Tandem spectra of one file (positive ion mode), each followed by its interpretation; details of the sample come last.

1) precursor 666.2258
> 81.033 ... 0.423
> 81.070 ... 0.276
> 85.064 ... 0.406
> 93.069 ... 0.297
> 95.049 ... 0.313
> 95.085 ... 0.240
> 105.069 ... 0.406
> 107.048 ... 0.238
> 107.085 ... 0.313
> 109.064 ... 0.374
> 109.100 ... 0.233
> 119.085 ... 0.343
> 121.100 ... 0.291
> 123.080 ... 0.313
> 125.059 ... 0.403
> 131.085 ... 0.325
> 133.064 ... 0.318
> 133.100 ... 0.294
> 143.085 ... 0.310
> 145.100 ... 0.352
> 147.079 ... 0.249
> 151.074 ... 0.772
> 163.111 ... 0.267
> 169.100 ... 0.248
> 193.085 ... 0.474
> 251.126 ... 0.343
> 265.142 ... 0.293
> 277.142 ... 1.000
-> Small ions: 169.100 C13H13+, 163.111 C11H15O+, 151.074 C9H11O2+, 145.100 C11H13+, 143.085 C11H11+, 133.100 C10H13+, 131.085 C10H11+, 125.059 C7H9O2+, 123.080 C8H11O+, 121.100 C9H13+, 119.085 C9H11+, 109.100 C8H13+, 109.064 C7H9O+, 107.085 C8H11+, 107.048 C7H7O+, 105.069 C8H9+, 95.085 C7H11+, 95.049 C6H7O+, 93.069 C7H9+, 85.064 C5H9O+, 81.070 C6H9+, 81.033 C5H5O+. Ranked ion formulas (unconfirmed): C20H44NO23+ (100% of fragment height); C31H41NO13P+ (100% of fragment height). Retention 512 s.

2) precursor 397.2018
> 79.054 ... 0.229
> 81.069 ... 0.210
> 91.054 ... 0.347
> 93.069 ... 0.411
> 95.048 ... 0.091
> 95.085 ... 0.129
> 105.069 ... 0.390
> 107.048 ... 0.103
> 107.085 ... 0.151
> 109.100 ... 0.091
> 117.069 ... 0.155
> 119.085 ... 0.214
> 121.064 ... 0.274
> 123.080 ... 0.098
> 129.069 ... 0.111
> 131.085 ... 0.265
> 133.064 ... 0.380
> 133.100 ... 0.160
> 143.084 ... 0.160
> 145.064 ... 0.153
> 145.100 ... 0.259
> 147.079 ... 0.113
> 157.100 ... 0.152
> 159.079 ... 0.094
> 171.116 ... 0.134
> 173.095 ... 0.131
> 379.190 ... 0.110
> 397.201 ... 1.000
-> Ranked ion formulas (unconfirmed): C21H33O5S+ (100% of fragment height). Top candidate: [M+H]+ of C21H32O5S. Under C21H33O5S+: main product ions: 379.190 C21H31O4S+, 173.095 C12H13O+, 171.116 C13H15+, 159.079 C11H11O+, 157.100 C12H13+, 147.079 C10H11O+, 145.100 C11H13+, 145.064 C10H9O+, 143.084 C11H11+, 133.100 C10H13+, 133.064 C9H9O+, 131.085 C10H11+, 129.069 C10H9+, 123.080 C8H11O+, 121.064 C8H9O+, 119.085 C9H11+, 117.069 C9H9+, 109.100 C8H13+, 107.085 C8H11+, 107.048 C7H7O+, 105.069 C8H9+, 95.085 C7H11+, 95.048 C6H7O+, 93.069 C7H9+, 91.054 C7H7+, 81.069 C6H9+, 79.054 C6H7+. Retention 517 s.

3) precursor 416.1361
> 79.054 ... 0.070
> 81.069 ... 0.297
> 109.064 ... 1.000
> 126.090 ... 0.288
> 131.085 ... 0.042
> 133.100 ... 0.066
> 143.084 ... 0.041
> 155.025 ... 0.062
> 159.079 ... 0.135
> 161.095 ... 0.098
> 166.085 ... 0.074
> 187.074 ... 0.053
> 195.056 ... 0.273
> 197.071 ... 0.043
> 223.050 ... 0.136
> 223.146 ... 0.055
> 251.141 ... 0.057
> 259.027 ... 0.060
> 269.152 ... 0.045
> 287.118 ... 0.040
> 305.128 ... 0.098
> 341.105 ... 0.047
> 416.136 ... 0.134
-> Tentative composition C20H28Cl2NO4+. Retention 518 s.
Peaks:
416.136 = precursor
341.105 = C18H23Cl2O2+ (loss of C2H5NO2)
305.128 = C18H22ClO2+
287.118 = C18H20ClO+
269.152 = C18H21O2+
259.027 = C12H13Cl2O2+
251.141 = C18H19O+
223.146 = C17H19+
223.050 = C12H12ClO2+
197.071 = C11H14ClO+
195.056 = C11H12ClO+
187.074 = C12H11O2+
166.085 = C9H12NO2+
161.095 = C11H13O+
159.079 = C11H11O+
155.025 = C8H8ClO+
143.084 = C11H11+
133.100 = C10H13+
131.085 = C10H11+
126.090 = C7H12NO+
109.064 = C7H9O+
81.069 = C6H9+
79.054 = C6H7+

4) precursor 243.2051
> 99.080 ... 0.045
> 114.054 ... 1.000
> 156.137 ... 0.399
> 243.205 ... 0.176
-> [M+H]+ of C13H26N2O2; best candidate, uncertain: N,N-dibutylmorpholine-4-carboxamide, CCCCN(CCCC)C(=O)N1CCOCC1. Likely class: Oxazinanes. Retention 525 s.
Chance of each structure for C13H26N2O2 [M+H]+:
N,N-dibutylmorpholine-4-carboxamide, CCCCN(CCCC)C(=O)N1CCOCC1: 0.51
something else: 0.49
Peaks:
243.205 = precursor
156.137 = C9H18NO+ (loss of C4H9NO)
114.054 = C5H8NO2+
99.080 = C6H11O+

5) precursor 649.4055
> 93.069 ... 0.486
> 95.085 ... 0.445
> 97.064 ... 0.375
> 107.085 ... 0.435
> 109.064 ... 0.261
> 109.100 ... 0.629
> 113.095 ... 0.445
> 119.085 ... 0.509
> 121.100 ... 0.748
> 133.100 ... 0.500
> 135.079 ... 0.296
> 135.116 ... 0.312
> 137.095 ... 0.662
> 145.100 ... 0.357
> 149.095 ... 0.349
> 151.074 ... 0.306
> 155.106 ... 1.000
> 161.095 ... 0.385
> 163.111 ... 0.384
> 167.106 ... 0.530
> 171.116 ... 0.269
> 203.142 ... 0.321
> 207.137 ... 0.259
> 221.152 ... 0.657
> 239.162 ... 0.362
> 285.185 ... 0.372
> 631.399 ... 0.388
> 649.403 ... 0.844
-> Ranked ion formulas (unconfirmed): C40H57O7+ (91% of fragment height). Top candidate: [M+H]+ of C40H56O7. Under C40H57O7+: assigned ions: 239.162 C14H23O3+, 221.152 C14H21O2+, 207.137 C13H19O2+, 203.142 C14H19O+, 171.116 C13H15+, 167.106 C10H15O2+, 163.111 C11H15O+, 161.095 C11H13O+, 155.106 C9H15O2+, 151.074 C9H11O2+, 149.095 C10H13O+, 145.100 C11H13+, 137.095 C9H13O+, 135.116 C10H15+, 135.079 C9H11O+, 133.100 C10H13+, 121.100 C9H13+, 119.085 C9H11+, 113.095 C7H13O+, 109.100 C8H13+, 109.064 C7H9O+, 107.085 C8H11+, 97.064 C6H9O+, 95.085 C7H11+, 93.069 C7H9+. Retention 526 s.

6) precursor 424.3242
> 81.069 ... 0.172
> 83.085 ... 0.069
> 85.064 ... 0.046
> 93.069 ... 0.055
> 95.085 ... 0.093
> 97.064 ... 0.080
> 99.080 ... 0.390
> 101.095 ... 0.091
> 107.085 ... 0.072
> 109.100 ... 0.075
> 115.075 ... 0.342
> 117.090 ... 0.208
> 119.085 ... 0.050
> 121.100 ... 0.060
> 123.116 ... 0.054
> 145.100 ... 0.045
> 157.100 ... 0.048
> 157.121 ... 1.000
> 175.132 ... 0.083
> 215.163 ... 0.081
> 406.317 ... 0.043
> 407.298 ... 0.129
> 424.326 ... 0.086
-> [M+NH4]+ of C21H42O7; a weak lead is C=CCOCC(C)OCC(C)OCC(C)OCC(C)OCC(C)OCC(C)O or something close to it. Likely class: Organooxygen compounds. Retention 530 s.
Chance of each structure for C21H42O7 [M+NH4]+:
C=CCOCC(C)OCC(C)OCC(C)OCC(C)OCC(C)OCC(C)O: 0.41
something else: 0.59
Peaks:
424.326 = precursor
407.298 = C21H43O7+ (loss of NH3)
215.163 = C12H23O3+
175.132 = C9H19O3+
157.121 = C9H17O2+
157.100 = C12H13+
145.100 = C11H13+
123.116 = C9H15+
121.100 = C9H13+
119.085 = C9H11+
117.090 = C6H13O2+
115.075 = C6H11O2+
109.100 = C8H13+
107.085 = C8H11+
101.095 = C6H13O+
99.080 = C6H11O+
97.064 = C6H9O+
95.085 = C7H11+
93.069 = C7H9+
85.064 = C5H9O+
83.085 = C6H11+
81.069 = C6H9+

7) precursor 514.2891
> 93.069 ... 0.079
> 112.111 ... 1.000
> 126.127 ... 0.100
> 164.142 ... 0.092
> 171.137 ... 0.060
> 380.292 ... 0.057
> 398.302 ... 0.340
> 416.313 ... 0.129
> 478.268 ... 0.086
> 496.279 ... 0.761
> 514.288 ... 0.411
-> Mass differences fit H2O to 496.279, H3PO4 to 416.313. Small ions: 171.137 C10H19O2+, 164.142 C11H18N+, 126.127 C8H16N+, 112.111 C7H14N+, 93.069 C7H9+. Ranked ion formulas (unconfirmed): C31H41NNaO4+ (91% of fragment height); C28H40N3O6+ (91% of fragment height). Retention 535 s.

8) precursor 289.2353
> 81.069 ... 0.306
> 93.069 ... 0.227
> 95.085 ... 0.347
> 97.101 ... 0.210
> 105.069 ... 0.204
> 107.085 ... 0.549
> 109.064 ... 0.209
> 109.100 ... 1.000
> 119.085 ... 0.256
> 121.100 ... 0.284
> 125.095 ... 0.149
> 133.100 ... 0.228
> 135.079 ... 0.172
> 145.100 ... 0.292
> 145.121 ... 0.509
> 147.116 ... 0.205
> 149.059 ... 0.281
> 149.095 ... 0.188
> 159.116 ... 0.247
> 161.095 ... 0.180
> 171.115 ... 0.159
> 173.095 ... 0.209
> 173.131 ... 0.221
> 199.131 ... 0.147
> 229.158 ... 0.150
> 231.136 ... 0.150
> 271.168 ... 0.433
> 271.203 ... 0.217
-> Tentative composition C16H33O4+. Retention 537 s.
Peaks:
173.131 = C13H17+
149.095 = C10H13O+
147.116 = C11H15+
145.121 = C8H17O2+
145.100 = C11H13+
135.079 = C9H11O+
133.100 = C10H13+
125.095 = C8H13O+
121.100 = C9H13+
119.085 = C9H11+
109.100 = C8H13+
109.064 = C7H9O+
107.085 = C8H11+
105.069 = C8H9+
97.101 = C7H13+
95.085 = C7H11+
93.069 = C7H9+
81.069 = C6H9+

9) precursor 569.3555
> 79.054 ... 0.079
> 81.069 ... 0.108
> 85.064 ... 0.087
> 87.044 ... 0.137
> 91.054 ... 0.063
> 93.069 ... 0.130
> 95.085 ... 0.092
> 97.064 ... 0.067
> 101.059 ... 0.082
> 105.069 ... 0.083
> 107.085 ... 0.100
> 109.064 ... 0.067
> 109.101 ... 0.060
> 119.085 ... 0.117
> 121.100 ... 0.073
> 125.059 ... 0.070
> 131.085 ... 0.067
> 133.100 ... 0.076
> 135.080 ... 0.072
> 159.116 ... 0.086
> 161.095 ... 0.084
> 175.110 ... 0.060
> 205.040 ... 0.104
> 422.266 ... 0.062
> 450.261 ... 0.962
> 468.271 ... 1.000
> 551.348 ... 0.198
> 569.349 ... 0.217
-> Ranked ion formulas (unconfirmed): C33H49N2O6+ (90% of fragment height). Under C33H49N2O6+: main product ions: 468.271 C28H38NO5+, 450.261 C28H36NO4+, 422.266 C27H36NO3+, 175.110 C12H15O+, 161.095 C11H13O+, 159.116 C12H15+, 135.080 C9H11O+, 133.100 C10H13+, 131.085 C10H11+, 125.059 C7H9O2+, 121.100 C9H13+, 119.085 C9H11+, 109.101 C8H13+, 109.064 C7H9O+, 107.085 C8H11+, 105.069 C8H9+, 101.059 C5H9O2+, 97.064 C6H9O+, 95.085 C7H11+, 93.069 C7H9+, 91.054 C7H7+, 87.044 C4H7O2+, 85.064 C5H9O+, 81.069 C6H9+, 79.054 C6H7+. Retention 538 s.

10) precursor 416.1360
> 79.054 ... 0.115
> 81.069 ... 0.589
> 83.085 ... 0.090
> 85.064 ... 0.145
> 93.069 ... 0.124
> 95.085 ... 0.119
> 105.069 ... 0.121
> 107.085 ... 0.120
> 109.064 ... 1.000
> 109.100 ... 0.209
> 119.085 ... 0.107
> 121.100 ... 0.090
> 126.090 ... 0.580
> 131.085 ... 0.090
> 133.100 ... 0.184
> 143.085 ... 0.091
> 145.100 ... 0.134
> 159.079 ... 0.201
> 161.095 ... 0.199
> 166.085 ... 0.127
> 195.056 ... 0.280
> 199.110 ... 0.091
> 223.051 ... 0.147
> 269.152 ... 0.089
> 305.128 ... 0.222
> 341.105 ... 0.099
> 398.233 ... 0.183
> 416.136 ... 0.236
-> Tentative composition C20H28Cl2NO4+. Retention 540 s.
Peaks:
416.136 = precursor
341.105 = C18H23Cl2O2+ (loss of C2H5NO2)
305.128 = C18H22ClO2+
269.152 = C18H21O2+
223.051 = C12H12ClO2+
199.110 = C14H15O+
195.056 = C11H12ClO+
166.085 = C9H12NO2+
161.095 = C11H13O+
159.079 = C11H11O+
145.100 = C11H13+
143.085 = C11H11+
133.100 = C10H13+
131.085 = C10H11+
126.090 = C7H12NO+
121.100 = C9H13+
119.085 = C9H11+
109.100 = C8H13+
109.064 = C7H9O+
107.085 = C8H11+
105.069 = C8H9+
95.085 = C7H11+
93.069 = C7H9+
85.064 = C5H9O+
83.085 = C6H11+
81.069 = C6H9+
79.054 = C6H7+

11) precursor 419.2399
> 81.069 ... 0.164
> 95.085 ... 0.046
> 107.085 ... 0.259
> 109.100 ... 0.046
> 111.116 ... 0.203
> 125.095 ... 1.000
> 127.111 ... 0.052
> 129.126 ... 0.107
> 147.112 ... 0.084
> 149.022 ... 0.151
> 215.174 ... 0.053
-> Tentative composition C24H35O6+. Retention 544 s.
Peaks:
149.022 = C8H5O3+
129.126 = C8H17O+
127.111 = C8H15O+
125.095 = C8H13O+
111.116 = C8H15+
109.100 = C8H13+
107.085 = C8H11+
95.085 = C7H11+
81.069 = C6H9+

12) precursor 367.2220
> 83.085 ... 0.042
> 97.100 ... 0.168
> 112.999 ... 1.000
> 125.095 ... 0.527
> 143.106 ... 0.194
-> Tentative composition C17H36O6P+. Retention 546 s.
Peaks:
143.106 = C8H15O2+
125.095 = C8H13O+
112.999 = CH6O4P+
97.100 = C7H13+
83.085 = C6H11+

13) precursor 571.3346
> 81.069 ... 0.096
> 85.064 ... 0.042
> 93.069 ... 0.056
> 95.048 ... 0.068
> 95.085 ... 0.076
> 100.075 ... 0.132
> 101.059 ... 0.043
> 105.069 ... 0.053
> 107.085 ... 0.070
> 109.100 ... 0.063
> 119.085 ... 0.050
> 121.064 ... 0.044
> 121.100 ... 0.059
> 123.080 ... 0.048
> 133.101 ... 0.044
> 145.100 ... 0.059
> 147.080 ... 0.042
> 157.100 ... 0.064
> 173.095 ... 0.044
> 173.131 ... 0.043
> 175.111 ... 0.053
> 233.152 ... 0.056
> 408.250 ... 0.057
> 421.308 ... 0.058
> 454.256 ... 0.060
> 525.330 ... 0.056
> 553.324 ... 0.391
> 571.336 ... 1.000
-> Mass differences fit H2O to 553.324, CH2O2 to 525.330. Ranked ion formulas (unconfirmed): C32H47N2O7+ (100% of fragment height). Under C32H47N2O7+: assigned ions: 553.324 C32H45N2O6+, 525.330 C31H45N2O5+, 454.256 C27H36NO5+, 421.308 C29H41O2+, 408.250 C26H34NO3+, 233.152 C15H21O2+, 175.111 C12H15O+, 173.131 C13H17+, 173.095 C12H13O+, 157.100 C12H13+, 147.080 C10H11O+, 145.100 C11H13+, 133.101 C10H13+, 123.080 C8H11O+, 121.100 C9H13+, 121.064 C8H9O+, 119.085 C9H11+, 109.100 C8H13+, 107.085 C8H11+, 105.069 C8H9+, 101.059 C5H9O2+, 100.075 C5H10NO+, 95.085 C7H11+, 95.048 C6H7O+, 93.069 C7H9+, 85.064 C5H9O+, 81.069 C6H9+. Retention 546 s.

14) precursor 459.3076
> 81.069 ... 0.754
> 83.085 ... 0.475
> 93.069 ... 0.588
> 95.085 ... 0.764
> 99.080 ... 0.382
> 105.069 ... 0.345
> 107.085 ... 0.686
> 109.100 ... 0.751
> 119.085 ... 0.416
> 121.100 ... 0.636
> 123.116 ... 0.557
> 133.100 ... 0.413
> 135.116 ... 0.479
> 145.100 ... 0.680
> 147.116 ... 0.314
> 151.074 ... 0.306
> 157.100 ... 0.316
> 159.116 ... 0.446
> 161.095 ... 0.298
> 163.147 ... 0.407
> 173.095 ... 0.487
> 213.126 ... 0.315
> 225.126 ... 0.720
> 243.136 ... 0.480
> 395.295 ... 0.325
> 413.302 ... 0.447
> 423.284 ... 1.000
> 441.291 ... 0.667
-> Composition C28H43O5+; not identified further. Retention 551 s.
Peaks:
413.302 = C27H41O3+ (loss of CH2O2)
243.136 = C16H19O2+
225.126 = C16H17O+
213.126 = C15H17O+
173.095 = C12H13O+
163.147 = C12H19+
161.095 = C11H13O+
159.116 = C12H15+
157.100 = C12H13+
151.074 = C9H11O2+
147.116 = C11H15+
145.100 = C11H13+
135.116 = C10H15+
133.100 = C10H13+
123.116 = C9H15+
121.100 = C9H13+
119.085 = C9H11+
109.100 = C8H13+
107.085 = C8H11+
105.069 = C8H9+
99.080 = C6H11O+
95.085 = C7H11+
93.069 = C7H9+
83.085 = C6H11+
81.069 = C6H9+

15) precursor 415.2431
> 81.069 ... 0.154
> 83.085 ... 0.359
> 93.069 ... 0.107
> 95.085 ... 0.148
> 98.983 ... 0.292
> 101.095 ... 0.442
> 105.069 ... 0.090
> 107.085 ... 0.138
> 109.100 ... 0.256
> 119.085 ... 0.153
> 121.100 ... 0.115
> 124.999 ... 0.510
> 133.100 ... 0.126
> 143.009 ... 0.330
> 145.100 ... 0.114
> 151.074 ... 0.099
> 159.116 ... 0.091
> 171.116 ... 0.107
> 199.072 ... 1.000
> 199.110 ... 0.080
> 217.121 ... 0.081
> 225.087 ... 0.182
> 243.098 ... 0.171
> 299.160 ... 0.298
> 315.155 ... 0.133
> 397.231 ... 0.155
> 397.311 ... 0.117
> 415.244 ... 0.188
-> [M+H]+ of C18H39O8P; probably bis(2-butoxyethyl) 2-(3-hydroxybutoxy)ethyl phosphate, CCCCOCCOP(=O)(OCCOCCCC)OCCOCCC(C)O or a near isomer. Likely class: Organic phosphoric acids and derivatives. Retention 552 s.
Peaks:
415.244 = precursor
397.231 = C18H38O7P+ (loss of H2O)
315.155 = C12H28O7P+
299.160 = C12H28O6P+
243.098 = C8H20O6P+
225.087 = C8H18O5P+
217.121 = C14H17O2+
199.110 = C14H15O+
199.072 = C6H16O5P+
171.116 = C13H15+
159.116 = C12H15+
151.074 = C9H11O2+
145.100 = C11H13+
143.009 = C2H8O5P+
133.100 = C10H13+
124.999 = C2H6O4P+
121.100 = C9H13+
119.085 = C9H11+
109.100 = C8H13+
107.085 = C8H11+
105.069 = C8H9+
101.095 = C6H13O+
98.983 = H4O4P+
95.085 = C7H11+
93.069 = C7H9+
83.085 = C6H11+
81.069 = C6H9+

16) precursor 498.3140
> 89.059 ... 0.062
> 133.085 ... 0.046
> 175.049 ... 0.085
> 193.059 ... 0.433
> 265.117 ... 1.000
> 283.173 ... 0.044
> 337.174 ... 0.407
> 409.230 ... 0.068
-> Tentative composition C25H44N3O7+. Retention 553 s.
Peaks:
409.230 = C21H33N2O6+ (loss of C4H11NO)
337.174 = C17H25N2O5+
283.173 = C12H27O7+
265.117 = C13H17N2O4+
193.059 = C9H9N2O3+
175.049 = C9H7N2O2+

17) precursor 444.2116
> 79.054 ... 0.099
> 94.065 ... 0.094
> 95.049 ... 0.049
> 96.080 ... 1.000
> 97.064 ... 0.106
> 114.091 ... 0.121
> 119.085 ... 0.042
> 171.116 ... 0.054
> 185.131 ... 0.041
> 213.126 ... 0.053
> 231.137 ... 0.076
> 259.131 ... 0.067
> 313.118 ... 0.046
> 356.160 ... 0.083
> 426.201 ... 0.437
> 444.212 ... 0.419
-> Mass differences fit H2O to 426.201. Ranked ion formulas (unconfirmed): C21H35NO7P+ (100% of fragment height); C26H31NNaO4+ (100% of fragment height). Top candidate: [M+H]+ of C21H34NO7P. Under C21H35NO7P+: main product ions: 426.201 C21H33NO6P+, 356.160 C17H27NO5P+, 313.118 C15H22O5P+, 259.131 C16H19O3+, 231.137 C15H19O2+, 213.126 C15H17O+, 185.131 C14H17+, 171.116 C13H15+, 119.085 C9H11+, 114.091 C6H12NO+, 97.064 C6H9O+, 96.080 C6H10N+, 95.049 C6H7O+, 94.065 C6H8N+, 79.054 C6H7+. Retention 554 s.

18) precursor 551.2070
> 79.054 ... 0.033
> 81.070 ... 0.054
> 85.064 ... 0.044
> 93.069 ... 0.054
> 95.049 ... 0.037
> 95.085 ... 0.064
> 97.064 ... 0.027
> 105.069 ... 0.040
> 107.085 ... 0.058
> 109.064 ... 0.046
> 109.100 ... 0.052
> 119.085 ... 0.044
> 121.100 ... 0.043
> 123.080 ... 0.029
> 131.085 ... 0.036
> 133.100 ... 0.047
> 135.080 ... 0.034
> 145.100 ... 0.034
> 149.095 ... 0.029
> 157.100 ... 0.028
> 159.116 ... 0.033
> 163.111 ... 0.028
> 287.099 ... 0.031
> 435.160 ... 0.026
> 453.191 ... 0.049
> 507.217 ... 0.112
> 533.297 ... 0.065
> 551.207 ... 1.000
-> Mass differences fit CO2 to 507.217. Small ions: 163.111 C11H15O+, 159.116 C12H15+, 157.100 C12H13+, 149.095 C10H13O+, 145.100 C11H13+, 135.080 C9H11O+, 133.100 C10H13+, 131.085 C10H11+, 123.080 C8H11O+, 121.100 C9H13+, 119.085 C9H11+, 109.100 C8H13+, 109.064 C7H9O+, 107.085 C8H11+, 105.069 C8H9+, 97.064 C6H9O+, 95.085 C7H11+, 95.049 C6H7O+, 93.069 C7H9+, 85.064 C5H9O+, 81.070 C6H9+, 79.054 C6H7+. Retention 555 s.

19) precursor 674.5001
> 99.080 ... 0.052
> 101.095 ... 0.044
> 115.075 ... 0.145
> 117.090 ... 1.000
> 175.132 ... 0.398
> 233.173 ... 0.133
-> Likely PPG (11), CC(O)COC(C)COC(C)COC(C)COC(C)COC(C)COC(C)COC(C)COC(C)COC(C)COC(C)CO (C33H68O12, [M+NH4]+). Likely class: Organooxygen compounds. Retention 555 s.
Chance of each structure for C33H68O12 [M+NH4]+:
PPG (11), CC(O)COC(C)COC(C)COC(C)COC(C)COC(C)COC(C)COC(C)COC(C)COC(C)COC(C)CO: 0.71
something else: 0.29
Peaks:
233.173 = C12H25O4+
175.132 = C9H19O3+
117.090 = C6H13O2+
115.075 = C6H11O2+
101.095 = C6H13O+
99.080 = C6H11O+

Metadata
Source given for the study: environmental samples
Instrument: Q Exactive
Run details: material: sea spray aerosol; setting: BEAST 2018 mesocosm experiment; bloom: 1
Data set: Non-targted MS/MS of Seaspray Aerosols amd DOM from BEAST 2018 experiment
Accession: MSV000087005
